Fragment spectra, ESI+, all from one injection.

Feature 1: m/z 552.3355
121.064|1000 C8H9O+ (piece *CCOc1ccccc1), 552.336|555 precursor, 535.310|410 C26H47O11+,
133.086|244 C6H13O3+ (piece *CCOCCOCCO), 89.060|218 C4H9O2+ (piece *CCOCCO), 165.091|165 C10H13O2+ (piece *CCOCCOc1ccccc1),
93.070|137 C7H9+, 209.117|113 C12H17O3+ (piece *CCOCCOCCOc1ccccc1), 177.111|110 C8H17O4+ (piece *CCOCCOCCOCCO),
147.079|69 C10H11O+, 122.068|67, 536.313|65,
91.054|51 C7H7+, 221.138|31
-> [M+NH4]+ of C26H46O11, probably OCCOCCOCCOCCOCCOCCOCCOCCOCCOCCOc1ccccc1. Estimated probability 0.72. RT 7.3 min.
Candidates for C26H46O11 [M+NH4]+, with the chance of each: OCCOCCOCCOCCOCCOCCOCCOCCOCCOCCOc1ccccc1, p=0.72 | not listed, p=0.28

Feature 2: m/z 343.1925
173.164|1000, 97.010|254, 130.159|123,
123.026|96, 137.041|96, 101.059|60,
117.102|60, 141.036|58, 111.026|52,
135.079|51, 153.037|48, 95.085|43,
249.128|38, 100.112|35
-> Low-mass fragments fit 130.159 C8H20N+, 117.102 C5H13N2O+. No formula scored well. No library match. RT 7.4 min.

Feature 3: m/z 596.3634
121.064|1000 C8H9O+ (piece *CCOc1ccccc1), 596.364|475 precursor, 89.059|259 C4H9O2+ (piece *CCOCCO),
579.339|159 C28H51O12+, 133.085|149 C6H13O3+ (piece *CCOCCOCCO), 93.070|124 C7H9+,
165.090|120 C10H13O2+ (piece *CCOCCOc1ccccc1), 122.068|62, 177.110|53,
209.117|52 C12H17O3+ (piece *CCOCCOCCOc1ccccc1), 169.076|46, 580.338|45,
147.080|40
-> [M+NH4]+ of C28H50O12, probably OCCOCCOCCOCCOCCOCCOCCOCCOCCOCCOCCOc1ccccc1. Estimated probability 0.75. RT 7.4 min.
Candidates for C28H50O12 [M+NH4]+, with the chance of each: OCCOCCOCCOCCOCCOCCOCCOCCOCCOCCOCCOc1ccccc1, p=0.75 | not listed, p=0.25

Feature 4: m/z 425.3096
117.090|1000 C6H13O2+, 175.132|353 C9H19O3+, 389.217|328,
59.049|182 C3H7O+, 226.119|159 C12H18O4+•, 391.218|102,
233.174|95 C12H25O4+, 95.084|62 C7H11+, 172.094|54,
390.223|46, 277.129|45, 118.093|43,
157.121|42, 115.074|40
-> Tentatively PPG (7), CC(O)COC(C)COC(C)COC(C)COC(C)COC(C)COC(C)CO (C21H44O8, [M+H]+). Estimated probability 0.63. RT 7.4 min.
Candidates for C21H44O8 [M+H]+, with the chance of each: PPG (7), CC(O)COC(C)COC(C)COC(C)COC(C)COC(C)COC(C)CO, p=0.63 | CC(O)COCC(C)OCC(C)OCC(C)OCC(C)OCC(C)OCC(C)O, p=0.07 | OCCCOCCCOCCCOCCCOCCCOCCCOCCCO, p=0.06 | not listed, p=0.24

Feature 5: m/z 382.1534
182.049|1000, 250.111|870 C11H16N5S+ (piece *n1cnc2c(NCC=C(C)C)nc(SC)nc21), 382.153|628 precursor,
134.046|188 C5H4N5+, 194.049|148, 251.114|84,
183.051|60, 165.023|39
-> [M+H]+ of C16H23N5O4S, probably CSc1nc(NCC=C(C)C)c2ncn(C3OC(CO)C(O)C3O)c2n1. Estimated probability 0.77. RT 7.4 min.
Candidates for C16H23N5O4S [M+H]+, with the chance of each: CSc1nc(NCC=C(C)C)c2ncn(C3OC(CO)C(O)C3O)c2n1, p=0.77 | not listed, p=0.23

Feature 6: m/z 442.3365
117.090|1000 C6H13O2+, 175.133|641 C9H19O3+, 233.173|272 C12H25O4+,
425.310|229 C21H45O8+, 59.049|208 C3H7O+, 251.184|55 C12H27O5+,
118.095|54, 176.135|49, 426.313|43,
115.075|36, 291.216|33
-> [M+NH4]+ of C21H44O8, probably PPG (7), CC(O)COC(C)COC(C)COC(C)COC(C)COC(C)COC(C)CO. Estimated probability 0.74. RT 7.4 min.
Candidates for C21H44O8 [M+NH4]+, with the chance of each: PPG (7), CC(O)COC(C)COC(C)COC(C)COC(C)COC(C)COC(C)CO, p=0.74 | CC(O)COCC(C)OCC(C)OCC(C)OCC(C)OCC(C)OCC(C)O, p=0.04 | not listed, p=0.22

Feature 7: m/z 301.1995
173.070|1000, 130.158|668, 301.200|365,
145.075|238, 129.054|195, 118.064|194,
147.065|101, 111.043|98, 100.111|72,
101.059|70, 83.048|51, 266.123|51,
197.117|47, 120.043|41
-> Composition C16H29O5+; not identified further. This ion alone may not settle the call. Some main peaks are unassigned, so the spectrum may be mixed. RT 7.5 min.

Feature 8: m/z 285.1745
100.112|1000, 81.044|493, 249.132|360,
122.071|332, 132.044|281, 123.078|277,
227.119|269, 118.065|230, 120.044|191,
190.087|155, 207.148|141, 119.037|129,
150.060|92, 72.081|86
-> Low-mass fragments fit 100.112 C6H14N+, 81.044 C4H5N2+, 72.081 C4H10N+. No formula scored well. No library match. RT 7.5 min.

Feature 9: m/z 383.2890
251.117|1000, 233.107|936, 109.101|730 C8H13+,
365.278|622 C21H37N2O3+, 144.138|553 C8H18NO+, 158.153|497 C9H20NO+,
242.139|283 C12H20NO4+, 182.050|174, 235.124|148,
366.283|126, 250.111|116, 223.122|114,
100.111|111 C6H14N+, 214.144|111 C11H20NO3+
-> Best ion formula, uncertain: C21H39N2O4+. Estimated probability 0.59. RT 7.5 min.

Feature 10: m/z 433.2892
397.268|1000 C21H37N2O5+, 433.290|251 precursor, 123.116|127 C9H15+,
398.271|122, 81.070|96 C6H9+, 415.279|96 C21H39N2O6+,
111.055|90 C5H7N2O+, 97.030|53, 84.081|50 C5H10N+,
120.044|39, 132.064|38, 342.194|37,
257.148|30
-> Best ion formula, uncertain: C21H41N2O7+. Estimated probability 0.80. RT 7.5 min.

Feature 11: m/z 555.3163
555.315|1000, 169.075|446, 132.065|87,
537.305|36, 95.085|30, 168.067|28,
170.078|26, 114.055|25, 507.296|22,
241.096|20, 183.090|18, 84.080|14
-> Low-mass fragments fit 132.065 C5H10NO3+, 114.055 C5H8NO2+, 95.085 C7H11+. Ranked ion formulas (unconfirmed): C30H43N4O6+ (score 0.25, explains 100%). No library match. RT 7.6 min.

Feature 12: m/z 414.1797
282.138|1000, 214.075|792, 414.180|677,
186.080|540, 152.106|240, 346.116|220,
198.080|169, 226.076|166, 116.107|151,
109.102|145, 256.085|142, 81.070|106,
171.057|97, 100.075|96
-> Neutral losses: C5H8 to 346.116, C5H8O4 to 282.138. Low-mass fragments fit 109.102 C8H13+, 81.070 C6H9+. No formula scored well. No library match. RT 7.6 min.

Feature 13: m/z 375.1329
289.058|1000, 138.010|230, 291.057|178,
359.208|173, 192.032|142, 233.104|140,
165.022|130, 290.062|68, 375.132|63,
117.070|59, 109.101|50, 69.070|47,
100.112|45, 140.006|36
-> Low-mass fragments fit 117.070 C9H9+, 109.101 C8H13+. Ranked ion formulas (unconfirmed): C22H19N2O4+ (score 0.39, explains 80%). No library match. RT 7.7 min.

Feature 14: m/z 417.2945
399.284|1000 C21H39N2O5+, 400.287|152, 381.310|139,
86.096|85 C5H12N+, 401.219|84, 154.122|83 C9H16NO+,
81.070|75 C6H9+, 259.165|73 C12H23N2O4+, 155.118|70 C8H15N2O+,
123.117|51 C9H15+, 109.101|41 C8H13+, 100.112|40 C6H14N+,
172.131|36, 383.286|36
-> Best ion formula, uncertain: C21H41N2O6+. This ion alone may not settle the call. Estimated probability 0.81. RT 7.9 min.

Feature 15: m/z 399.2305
381.220|1000 C20H33N2O3S+, 151.057|684 C9H11S+, 109.101|638 C8H13+,
196.133|575 C11H18NO2+, 105.070|387 C8H9+, 158.153|321 C9H20NO+,
168.083|292 C9H14NS+, 84.081|284 C5H10N+, 169.067|271 C9H13OS+,
186.093|241 C9H16NOS+, 93.069|219 C7H9+, 255.116|213 C12H19N2O2S+,
382.224|213, 130.033|177
-> Best ion formula, uncertain: C20H35N2O4S+. Estimated probability 0.64. RT 7.9 min.

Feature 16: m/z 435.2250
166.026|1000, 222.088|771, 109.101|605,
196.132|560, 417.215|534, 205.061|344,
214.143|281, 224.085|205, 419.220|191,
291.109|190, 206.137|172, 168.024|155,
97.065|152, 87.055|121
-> Neutral losses: H2O to 417.215. Low-mass fragments fit 109.101 C8H13+, 87.055 C3H7N2O+. No formula scored well. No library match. RT 7.9 min.

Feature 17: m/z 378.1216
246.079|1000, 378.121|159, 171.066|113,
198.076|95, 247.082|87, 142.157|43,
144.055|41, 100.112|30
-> Neutral losses: C5H8O4 to 246.079. No formula scored well. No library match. RT 8.0 min.

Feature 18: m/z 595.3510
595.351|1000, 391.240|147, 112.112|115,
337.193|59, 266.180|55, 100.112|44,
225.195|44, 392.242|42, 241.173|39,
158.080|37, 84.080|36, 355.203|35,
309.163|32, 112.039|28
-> Low-mass fragments fit 112.112 C7H14N+, 112.039 C5H6NO2+, 100.112 C6H14N+, 84.080 C5H10N+. Possible markers: 84.080 (lysine or pipecolate immonium). No formula scored well. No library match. RT 8.1 min.

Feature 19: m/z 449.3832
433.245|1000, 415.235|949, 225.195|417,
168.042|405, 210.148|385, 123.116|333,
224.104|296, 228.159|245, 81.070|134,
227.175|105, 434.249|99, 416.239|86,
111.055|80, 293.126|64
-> Composition C26H49N4O2+; not identified further. This scan alone may not settle the call. RT 8.1 min.

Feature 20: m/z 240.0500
222.039|1000 C11H12NS2+, 167.994|115 C7H6NS2+, 223.042|113,
166.985|49, 135.013|43, 141.102|38,
224.034|34, 55.054|33, 159.112|31
-> Tentatively 1-(1,3-benzothiazol-2-ylsulfanyl)-2-methylpropan-2-ol, CC(C)(O)CSc1nc2ccccc2s1 (C11H13NOS2, [M+H]+). Estimated probability 0.61. RT 8.1 min.
Candidates for C11H13NOS2 [M+H]+, with the chance of each: 1-(1,3-benzothiazol-2-ylsulfanyl)-2-methylpropan-2-ol, CC(C)(O)CSc1nc2ccccc2s1, p=0.61 | not listed, p=0.39

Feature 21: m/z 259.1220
259.122|1000 precursor, 115.054|190 C9H7+, 154.065|64 C11H8N+,
103.054|47 C8H7+, 181.075|44 C12H9N2+, 257.106|44,
91.054|36 C7H7+, 130.064|28 C9H8N+, 155.062|27,
230.094|23, 256.099|20, 128.050|16 C9H6N+,
116.056|11, 168.068|11
-> Likely formula C18H14N2 ([M+H]+, ion C18H15N2+). Estimated probability 0.88. RT 8.2 min.

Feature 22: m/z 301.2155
225.195|1000, 93.070|683 C7H9+, 121.100|312 C9H13+,
91.054|224 C7H7+, 105.070|218 C8H9+, 119.086|214 C9H11+,
81.070|169 C6H9+, 95.049|151 C6H7O+, 147.117|139 C11H15+,
301.217|95 precursor, 95.086|94 C7H11+, 107.084|88 C8H11+,
100.112|87, 79.054|75 C6H7+
-> Composition C20H29O2+; not identified further. Estimated probability 1.00. RT 8.3 min.

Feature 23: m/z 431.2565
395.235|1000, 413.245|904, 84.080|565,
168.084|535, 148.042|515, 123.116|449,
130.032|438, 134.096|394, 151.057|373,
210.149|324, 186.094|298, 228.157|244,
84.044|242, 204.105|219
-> Neutral losses: H2O to 413.245, 2 H2O to 395.235. Ranked ion formulas (unconfirmed): C21H39N2O5S+ (score 0.58, explains 92%). The first would be C21H38N2O5S as [M+H]+. If C21H39N2O5S+: fragments: 413.245 C21H37N2O4S+, 395.235 C21H35N2O3S+, 210.149 C12H20NO2+, 204.105 C9H18NO2S+, 186.094 C9H16NOS+, 168.084 C9H14NS+, 151.057 C9H11S+, 148.042 C5H10NO2S+, 134.096 C9H12N+, 130.032 C5H8NOS+, 123.116 C9H15+, 84.080 C5H10N+, 84.044 C4H6NO+. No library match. RT 8.3 min.

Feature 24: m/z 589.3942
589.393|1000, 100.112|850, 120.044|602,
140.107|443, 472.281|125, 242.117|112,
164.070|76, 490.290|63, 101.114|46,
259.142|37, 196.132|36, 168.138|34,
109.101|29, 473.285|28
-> Low-mass fragments fit 100.112 C6H14N+. Ranked ion formulas (unconfirmed): C30H58N2O7P+ (score 0.09, explains 91%). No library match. RT 8.3 min.

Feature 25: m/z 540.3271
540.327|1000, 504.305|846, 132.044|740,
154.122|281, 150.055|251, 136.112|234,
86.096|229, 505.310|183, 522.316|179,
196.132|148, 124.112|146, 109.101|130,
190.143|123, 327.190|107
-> Neutral losses: H2O to 522.316, 2 H2O to 504.305. Low-mass fragments fit 136.112 C9H14N+, 124.112 C8H14N+, 109.101 C8H13+, 86.096 C5H12N+. Possible markers: 86.096 (leucine or isoleucine immonium). Ranked ion formulas (unconfirmed): C30H47NNaO6+ (score 0.08, explains 91%). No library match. RT 8.3 min.

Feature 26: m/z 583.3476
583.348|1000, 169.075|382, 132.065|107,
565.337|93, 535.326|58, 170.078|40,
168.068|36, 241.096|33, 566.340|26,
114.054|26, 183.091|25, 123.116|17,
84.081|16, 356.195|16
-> Neutral losses: H2O to 565.337. Low-mass fragments fit 132.065 C5H10NO3+, 114.054 C5H8NO2+. Ranked ion formulas (unconfirmed): C32H47N4O6+ (score 0.19, explains 93%). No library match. RT 8.4 min.

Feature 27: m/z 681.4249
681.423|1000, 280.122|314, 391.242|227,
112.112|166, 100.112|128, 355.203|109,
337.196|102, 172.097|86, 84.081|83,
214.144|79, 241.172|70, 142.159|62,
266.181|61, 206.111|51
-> Low-mass fragments fit 142.159 C9H20N+, 112.112 C7H14N+, 100.112 C6H14N+, 84.081 C5H10N+. Possible markers: 84.081 (lysine or pipecolate immonium). No formula scored well. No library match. RT 8.4 min.

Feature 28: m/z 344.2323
344.232|1000 precursor, 145.039|567 C8H5N2O+, 162.065|90 C8H8N3O+,
163.050|60 C8H7N2O2+, 100.111|40 C6H14N+, 244.144|30 C14H18N3O+,
146.043|27, 83.085|22, 245.128|18,
120.044|18
-> Best ion formula, uncertain: C20H30N3O2+. Estimated probability 0.53. RT 8.4 min.

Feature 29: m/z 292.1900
125.015|1000, 130.159|602 C8H20N+, 70.040|566,
140.070|488 C7H10NO2+, 95.049|252 C6H7O+, 182.081|247 C9H12NO3+,
91.054|229 C7H7+, 127.012|197, 93.069|169 C7H9+,
141.054|137 C7H9O3+, 81.070|136 C6H9+, 105.034|133 C7H5O+,
274.178|130 C17H24NO2+, 93.058|128 C6H7N+•
-> Composition C17H26NO3+; not identified further. Estimated probability 0.99. RT 8.5 min.

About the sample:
Species: Streptomyces sp. BRA-346
Acquired on: ESI-qQTOF Impact II
Medium: A1 medium
Dose: 100 uM
Treatment: procaine
Project: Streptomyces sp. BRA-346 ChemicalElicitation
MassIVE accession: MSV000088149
